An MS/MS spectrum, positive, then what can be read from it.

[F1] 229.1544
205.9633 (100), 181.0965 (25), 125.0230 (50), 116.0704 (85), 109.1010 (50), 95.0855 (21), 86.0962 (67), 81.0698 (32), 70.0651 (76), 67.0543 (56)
Ion formula probably C11H21N2O3+. Class: Carboxylic acids and derivatives. RT = 5.9 min.
Chance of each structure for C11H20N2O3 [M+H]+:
  Leucylproline, CC(C)CC(N)C(=O)N1CCCC1C(=O)O (0.16)
  H-Ile-Pro-OH, CCC(C)C(N)C(=O)N1CCCC1C(=O)O (0.07)
  not listed (0.77)
Peaks:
  m/z 181.0965 C9H13N2O2+
  m/z 125.0230 C6H5O3+
  m/z 116.0704 C5H10NO2+
  m/z 109.1010 C8H13+
  m/z 95.0855 C7H11+
  m/z 86.0962 C5H12N+
  m/z 81.0698 C6H9+
  m/z 70.0651 C4H8N+
  m/z 67.0543 C5H7+

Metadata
Organism: Mus musculus
Acquired on: Q Exactive
Preparation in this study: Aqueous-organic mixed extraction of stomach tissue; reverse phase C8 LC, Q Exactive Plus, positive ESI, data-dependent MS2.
This injection: time: 12 days; health: Chagas disease (infected); method: C8 reverse phase, positive ESI, Q Exactive Plus, ddMS2; material: stomach tissue; stomach position: right
Dataset: Mice GIMap Stomach Positive
